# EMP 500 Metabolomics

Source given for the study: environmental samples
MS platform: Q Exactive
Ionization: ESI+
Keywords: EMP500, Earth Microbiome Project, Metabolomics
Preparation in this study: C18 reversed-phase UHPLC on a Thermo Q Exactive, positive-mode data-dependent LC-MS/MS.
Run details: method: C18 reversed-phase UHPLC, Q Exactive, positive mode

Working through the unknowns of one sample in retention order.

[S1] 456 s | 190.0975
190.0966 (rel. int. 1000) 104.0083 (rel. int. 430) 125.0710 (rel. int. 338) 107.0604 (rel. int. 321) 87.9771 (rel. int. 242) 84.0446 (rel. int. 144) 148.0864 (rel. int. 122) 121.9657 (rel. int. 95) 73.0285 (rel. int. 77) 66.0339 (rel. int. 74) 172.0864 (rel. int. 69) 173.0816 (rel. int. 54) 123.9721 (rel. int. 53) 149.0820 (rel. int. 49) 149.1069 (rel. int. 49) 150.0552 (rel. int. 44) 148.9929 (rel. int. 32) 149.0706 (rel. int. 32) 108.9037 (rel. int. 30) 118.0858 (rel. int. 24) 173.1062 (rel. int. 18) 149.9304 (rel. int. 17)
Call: Ion formula probably C10H12N3O+.

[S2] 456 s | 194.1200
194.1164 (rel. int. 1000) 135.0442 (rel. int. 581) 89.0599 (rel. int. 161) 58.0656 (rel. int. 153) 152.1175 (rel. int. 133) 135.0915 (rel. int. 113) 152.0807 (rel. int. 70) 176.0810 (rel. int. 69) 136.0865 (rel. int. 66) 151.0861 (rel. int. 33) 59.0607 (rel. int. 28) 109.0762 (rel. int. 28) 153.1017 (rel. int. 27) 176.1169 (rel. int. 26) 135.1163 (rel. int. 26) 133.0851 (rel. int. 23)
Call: Likely formula C11H15NO2 ([M+H]+, ion C11H16NO2+). (p = 0.87).
Peak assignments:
  194.1164 C11H16NO2+ (precursor)
  135.1163 C10H15+ loss of CHNO2
  135.0442 C8H7O2+ loss of C3H9N
  58.0656 C3H8N+

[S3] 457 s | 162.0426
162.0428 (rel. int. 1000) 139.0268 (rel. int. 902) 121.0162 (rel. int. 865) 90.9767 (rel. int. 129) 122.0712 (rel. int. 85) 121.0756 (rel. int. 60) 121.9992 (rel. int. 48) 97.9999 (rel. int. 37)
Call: Composition C6H9KN3+; not identified further. This ion alone may not settle the call.

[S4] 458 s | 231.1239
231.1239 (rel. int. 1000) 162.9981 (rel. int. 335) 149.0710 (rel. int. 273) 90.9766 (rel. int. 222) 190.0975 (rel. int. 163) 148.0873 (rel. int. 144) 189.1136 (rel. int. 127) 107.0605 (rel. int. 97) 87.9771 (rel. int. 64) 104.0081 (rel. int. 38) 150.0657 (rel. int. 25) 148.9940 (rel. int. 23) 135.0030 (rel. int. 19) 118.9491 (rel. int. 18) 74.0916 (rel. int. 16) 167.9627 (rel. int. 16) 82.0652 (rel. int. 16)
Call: Composition C12H15N4O+; not identified further. A better scan would help confirm this. (p = 0.97).
Peak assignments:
  231.1239 C12H15N4O+ (precursor)
  190.0975 C10H12N3O+ loss of C2H3N
  189.1136 C10H13N4+ loss of C2H2O
  150.0657 C7H8N3O+ loss of C5H7N
  149.0710 C8H9N2O+ loss of C4H6N2
  148.0873 C8H10N3+ loss of C4H5NO
  107.0605 C6H7N2+
  82.0652 C5H8N+

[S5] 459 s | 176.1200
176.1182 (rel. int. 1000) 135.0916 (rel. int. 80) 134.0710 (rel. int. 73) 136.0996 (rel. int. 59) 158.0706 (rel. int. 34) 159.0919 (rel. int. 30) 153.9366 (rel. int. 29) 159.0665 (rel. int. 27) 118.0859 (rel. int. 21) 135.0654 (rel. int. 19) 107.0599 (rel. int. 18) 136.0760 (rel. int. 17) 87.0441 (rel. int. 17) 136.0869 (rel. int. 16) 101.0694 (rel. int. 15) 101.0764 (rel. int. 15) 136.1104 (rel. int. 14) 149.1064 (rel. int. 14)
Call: Ion formula probably C10H14N3+. (p = 0.84).
Peak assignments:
  176.1182 C10H14N3+ (precursor)
  159.0919 C10H11N2+ loss of NH3
  149.1064 C9H13N2+ loss of HCN
  136.0996 C8H12N2+•
  136.0869 C7H10N3+ loss of C3H4
  135.0916 C8H11N2+ loss of C2H3N
  134.0710 C7H8N3+ loss of C3H6
  107.0599 C6H7N2+ loss of C4H7N

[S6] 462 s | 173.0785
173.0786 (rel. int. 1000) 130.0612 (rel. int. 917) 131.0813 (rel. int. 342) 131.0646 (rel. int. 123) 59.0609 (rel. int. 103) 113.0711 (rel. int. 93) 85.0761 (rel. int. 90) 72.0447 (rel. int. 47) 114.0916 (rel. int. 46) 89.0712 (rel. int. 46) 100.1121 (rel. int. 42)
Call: Fragments with one fitting formula: 131.0813 C5H11N2O2+, 113.0711 C5H9N2O+.

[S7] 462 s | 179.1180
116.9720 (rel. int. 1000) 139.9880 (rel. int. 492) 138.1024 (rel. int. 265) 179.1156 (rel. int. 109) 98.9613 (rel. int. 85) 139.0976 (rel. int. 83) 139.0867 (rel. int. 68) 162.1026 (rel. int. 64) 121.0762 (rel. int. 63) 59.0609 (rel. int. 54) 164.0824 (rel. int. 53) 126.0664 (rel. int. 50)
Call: Ion formula probably C10H15N2O+. The call may need more than this one scan. Some main peaks are unassigned, so the spectrum may be mixed.

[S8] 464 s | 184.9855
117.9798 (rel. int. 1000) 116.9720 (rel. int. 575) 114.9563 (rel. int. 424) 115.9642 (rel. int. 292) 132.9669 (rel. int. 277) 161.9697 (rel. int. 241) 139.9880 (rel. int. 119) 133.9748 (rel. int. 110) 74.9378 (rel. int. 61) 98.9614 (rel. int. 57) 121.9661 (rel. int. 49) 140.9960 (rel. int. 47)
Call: Likely inorganic or metal-containing ion. (p = 0.80)

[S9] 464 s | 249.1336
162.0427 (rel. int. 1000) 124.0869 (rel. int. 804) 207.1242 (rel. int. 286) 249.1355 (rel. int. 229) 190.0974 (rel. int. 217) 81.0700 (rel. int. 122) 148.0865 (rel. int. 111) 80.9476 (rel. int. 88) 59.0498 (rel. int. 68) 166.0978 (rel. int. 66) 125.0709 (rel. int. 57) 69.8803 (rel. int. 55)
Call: Ion formula probably C12H17N4O2+. This ion alone may not settle the call. (p = 0.56).
Peak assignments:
  249.1355 C12H17N4O2+ (precursor)
  207.1242 C10H15N4O+ loss of C2H2O
  190.0974 C10H12N3O+ loss of C2H5NO
  166.0978 C8H12N3O+ loss of C4H5NO
  162.0427 C8H6N2O2+•
  148.0865 C8H10N3+
  125.0709 C6H9N2O+
  124.0869 C6H10N3+
  81.0700 C6H9+
  59.0498 C3H7O+

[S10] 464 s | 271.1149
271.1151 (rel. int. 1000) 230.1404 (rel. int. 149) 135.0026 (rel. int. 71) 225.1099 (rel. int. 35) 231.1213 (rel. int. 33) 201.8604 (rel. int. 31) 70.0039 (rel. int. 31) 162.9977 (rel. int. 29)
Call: Likely inorganic or metal-containing ion. A better scan would help confirm this. (p = 0.77)

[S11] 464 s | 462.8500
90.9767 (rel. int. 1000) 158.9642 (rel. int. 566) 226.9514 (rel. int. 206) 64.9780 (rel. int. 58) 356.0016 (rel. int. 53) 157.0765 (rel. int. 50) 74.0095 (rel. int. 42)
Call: Probably not a sample metabolite as such: salt cluster ion, C4H8O10Cl2Na6K+. (p = 0.87)

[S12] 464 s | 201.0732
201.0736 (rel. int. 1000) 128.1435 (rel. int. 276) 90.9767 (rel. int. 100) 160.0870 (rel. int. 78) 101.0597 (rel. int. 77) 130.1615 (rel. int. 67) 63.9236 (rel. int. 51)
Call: Ion formula probably C7H14NaO5+. A better scan would help confirm this.

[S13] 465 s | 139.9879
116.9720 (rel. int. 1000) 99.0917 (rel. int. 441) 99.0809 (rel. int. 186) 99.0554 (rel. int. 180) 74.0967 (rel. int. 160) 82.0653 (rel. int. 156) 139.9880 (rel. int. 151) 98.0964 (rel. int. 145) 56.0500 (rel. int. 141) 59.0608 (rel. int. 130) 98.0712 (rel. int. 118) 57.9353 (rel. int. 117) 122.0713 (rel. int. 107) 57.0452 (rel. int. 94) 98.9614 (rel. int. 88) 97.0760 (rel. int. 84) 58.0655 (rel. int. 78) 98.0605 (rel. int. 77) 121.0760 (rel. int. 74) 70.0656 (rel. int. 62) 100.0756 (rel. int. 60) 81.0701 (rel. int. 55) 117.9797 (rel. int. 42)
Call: Not annotated.

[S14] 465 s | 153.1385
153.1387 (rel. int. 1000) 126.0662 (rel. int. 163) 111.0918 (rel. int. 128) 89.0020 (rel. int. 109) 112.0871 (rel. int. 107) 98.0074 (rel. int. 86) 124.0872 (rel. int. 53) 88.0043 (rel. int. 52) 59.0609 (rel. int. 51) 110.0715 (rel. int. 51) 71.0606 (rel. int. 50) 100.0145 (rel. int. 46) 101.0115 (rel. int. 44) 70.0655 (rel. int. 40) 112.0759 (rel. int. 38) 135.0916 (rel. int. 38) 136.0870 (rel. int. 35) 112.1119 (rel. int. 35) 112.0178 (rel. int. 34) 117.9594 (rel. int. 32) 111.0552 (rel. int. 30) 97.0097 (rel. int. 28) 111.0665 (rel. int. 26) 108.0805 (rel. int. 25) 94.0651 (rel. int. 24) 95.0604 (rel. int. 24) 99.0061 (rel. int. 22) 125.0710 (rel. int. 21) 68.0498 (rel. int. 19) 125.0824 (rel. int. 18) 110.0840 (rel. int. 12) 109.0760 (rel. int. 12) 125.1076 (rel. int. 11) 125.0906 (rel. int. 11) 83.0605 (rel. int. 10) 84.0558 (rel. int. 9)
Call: Ion formula probably C9H17N2+.

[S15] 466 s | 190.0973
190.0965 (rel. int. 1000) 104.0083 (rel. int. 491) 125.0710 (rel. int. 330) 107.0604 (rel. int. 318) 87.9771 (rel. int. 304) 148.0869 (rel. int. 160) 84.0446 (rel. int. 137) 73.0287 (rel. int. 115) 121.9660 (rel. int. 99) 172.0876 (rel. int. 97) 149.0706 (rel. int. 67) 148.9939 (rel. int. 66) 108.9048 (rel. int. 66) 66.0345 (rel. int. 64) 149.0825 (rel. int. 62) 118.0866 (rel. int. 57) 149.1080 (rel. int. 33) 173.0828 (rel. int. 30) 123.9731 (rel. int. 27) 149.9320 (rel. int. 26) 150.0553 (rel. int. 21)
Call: Ion formula probably C10H12N3O+. (p = 0.66).
Peak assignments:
  190.0965 C10H12N3O+ (precursor)
  172.0876 C10H10N3+ loss of H2O
  149.0825 C9H11NO+•
  149.0706 C8H9N2O+ loss of C2H3N
  148.0869 C8H10N3+ loss of C2H2O
  125.0710 C6H9N2O+ loss of C4H3N
  107.0604 C6H7N2+ loss of C4H5NO
  84.0446 C4H6NO+
  66.0345 C4H4N+
Possible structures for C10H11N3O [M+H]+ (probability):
  0.11 Cc1cc(C)n2c(=O)cc(C)nc2n1 (in silico)
  0.89 something else
